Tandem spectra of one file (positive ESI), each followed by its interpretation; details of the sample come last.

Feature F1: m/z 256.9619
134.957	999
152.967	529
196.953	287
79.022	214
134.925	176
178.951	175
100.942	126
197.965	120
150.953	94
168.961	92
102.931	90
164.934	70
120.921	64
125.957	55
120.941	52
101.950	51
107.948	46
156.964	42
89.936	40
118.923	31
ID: Likely inorganic or metal-containing ion. Confidence 0.80. Elutes at 8.0 min.

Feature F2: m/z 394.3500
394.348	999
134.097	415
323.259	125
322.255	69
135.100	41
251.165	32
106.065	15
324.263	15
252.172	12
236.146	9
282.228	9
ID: Tentatively DODPA, CC(C)(C)CC(C)(C)c1ccc(Nc2ccc(C(C)(C)CC(C)(C)C)cc2)cc1 (C28H43N, [M+H]+). Likely class: Benzene and substituted derivatives. Confidence 0.70. Elutes at 5.6 min.
Chance of each structure for C28H43N [M+H]+: DODPA, CC(C)(C)CC(C)(C)c1ccc(Nc2ccc(C(C)(C)CC(C)(C)C)cc2)cc1 70%; CCCCCC(C)(C)c1ccc(Nc2ccc(C(C)(C)CCCCC)cc2)cc1 12%; CCC(C)(C)C(C)(C)c1ccc(Nc2ccc(C(C)(C)C(C)(C)CC)cc2)cc1 4%; none of these 14%
Annotated peaks: 134.097 C9H12N+; 322.255 C23H32N+; 394.348 C28H44N+ precursor

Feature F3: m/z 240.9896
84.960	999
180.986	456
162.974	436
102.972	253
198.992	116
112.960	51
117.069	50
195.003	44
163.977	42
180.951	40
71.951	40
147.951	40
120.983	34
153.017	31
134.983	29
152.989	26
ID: Likely inorganic or metal-containing ion. Confidence 0.80. Elutes at 7.9 min.

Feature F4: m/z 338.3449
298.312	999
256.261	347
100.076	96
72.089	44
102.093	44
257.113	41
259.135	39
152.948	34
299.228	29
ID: Tentatively N-cyclohexylhexadecanamide, CCCCCCCCCCCCCCCC(=O)NC1CCCCC1 or a related isomer (C22H43NO, [M+H]+). Likely class: Fatty Acyls. This scan alone may not settle the call. Confidence 0.68. Elutes at 5.2 min.
Chance of each structure for C22H43NO [M+H]+: N-cyclohexylhexadecanamide, CCCCCCCCCCCCCCCC(=O)NC1CCCCC1 68%; none of these 32%
Annotated peaks: 100.076 C5H10NO+; 256.261 C16H34NO+; 298.312 C19H40NO+

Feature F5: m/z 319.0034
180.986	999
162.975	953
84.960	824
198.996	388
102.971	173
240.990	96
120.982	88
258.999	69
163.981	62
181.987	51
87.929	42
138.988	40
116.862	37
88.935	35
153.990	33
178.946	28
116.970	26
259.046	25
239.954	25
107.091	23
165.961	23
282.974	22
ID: Likely inorganic or metal-containing ion. Confidence 0.80. Elutes at 8.1 min.

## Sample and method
Instrument: Maxis II HD Bruker q-TOF
Preparation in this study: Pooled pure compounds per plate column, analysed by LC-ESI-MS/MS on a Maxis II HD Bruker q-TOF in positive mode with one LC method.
Run details: run type: standard; material: 2-(2-oxo-8,9-dihydrofuro[2,3-h]chromen-8-yl)propan-2-yl acetate
Data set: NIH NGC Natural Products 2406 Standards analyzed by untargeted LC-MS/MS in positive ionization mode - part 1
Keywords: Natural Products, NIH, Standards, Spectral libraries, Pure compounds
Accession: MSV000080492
